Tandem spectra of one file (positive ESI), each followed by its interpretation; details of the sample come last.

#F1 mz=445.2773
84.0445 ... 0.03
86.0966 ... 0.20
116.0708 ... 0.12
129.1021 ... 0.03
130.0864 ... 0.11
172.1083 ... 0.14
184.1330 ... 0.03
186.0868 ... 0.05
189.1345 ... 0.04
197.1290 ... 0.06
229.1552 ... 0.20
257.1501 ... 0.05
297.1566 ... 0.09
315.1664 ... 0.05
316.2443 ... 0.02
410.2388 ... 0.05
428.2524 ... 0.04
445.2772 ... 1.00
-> Best ion formula, uncertain: C19H37N6O6+. Confidence 0.57. Retention 121 s.
Annotated peaks: 84.0445 = C4H6NO+; 86.0966 = C5H12N+; 116.0708 = C5H10NO2+; 129.1021 = C6H13N2O+; 130.0864 = C6H12NO2+; 172.1083 = C7H14N3O2+; 184.1330 = C10H18NO2+; 186.0868 = C7H12N3O3+; 189.1345 = C7H17N4O2+; 197.1290 = C10H17N2O2+; 229.1552 = C11H21N2O3+; 257.1501 = C12H21N2O4+; 297.1566 = C13H21N4O4+; 315.1664 = C13H23N4O5+; 445.2772 = precursor

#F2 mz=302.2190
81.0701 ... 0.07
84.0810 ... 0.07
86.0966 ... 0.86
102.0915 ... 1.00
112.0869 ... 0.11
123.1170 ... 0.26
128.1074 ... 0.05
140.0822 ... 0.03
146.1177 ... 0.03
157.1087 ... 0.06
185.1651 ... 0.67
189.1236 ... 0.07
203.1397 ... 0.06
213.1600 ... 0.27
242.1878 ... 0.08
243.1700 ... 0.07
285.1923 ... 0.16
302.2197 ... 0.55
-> Likely formula C13H27N5O3 ([M+H]+, ion C13H28N5O3+). Class: Carboxylic acids and derivatives. A better scan would help confirm this. Confidence 0.80. Retention 120 s.
Annotated peaks: 81.0701 = C6H9+; 84.0810 = C5H10N+; 86.0966 = C5H12N+; 102.0915 = C5H12NO+; 112.0869 = C5H10N3+; 123.1170 = C9H15+; 128.1074 = C7H14NO+; 157.1087 = C6H13N4O+; 185.1651 = C10H21N2O+; 189.1236 = C8H17N2O3+; 203.1397 = C9H19N2O3+; 213.1600 = C11H21N2O2+; 243.1700 = C12H23N2O3+; 285.1923 = C13H25N4O3+; 302.2197 = precursor

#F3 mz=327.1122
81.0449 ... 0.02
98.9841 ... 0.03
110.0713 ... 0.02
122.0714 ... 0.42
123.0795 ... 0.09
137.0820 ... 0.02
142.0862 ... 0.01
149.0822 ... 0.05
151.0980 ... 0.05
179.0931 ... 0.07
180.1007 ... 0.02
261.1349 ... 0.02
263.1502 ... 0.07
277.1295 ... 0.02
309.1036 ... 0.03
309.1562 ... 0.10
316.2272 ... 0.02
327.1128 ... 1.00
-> Low-mass fragments fit 151.0980 C7H11N4+, 149.0822 C7H9N4+, 122.0714 C6H8N3+. Formula candidates: C14H12FN8O+, score 0.49; C13H19N4O4S+, score 0.34; C16H16ClN6+, score 0.17. Retention 122 s.

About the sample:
Organism: Pseudo-nitzschia cuspidata
Mass spectrometer: Q Exactive
Sample metadata: method: Q Exactive; treatment: jasmonic acid
Title: 220420 PcuspJA EnvMetabOrbi
Keywords: Ocean
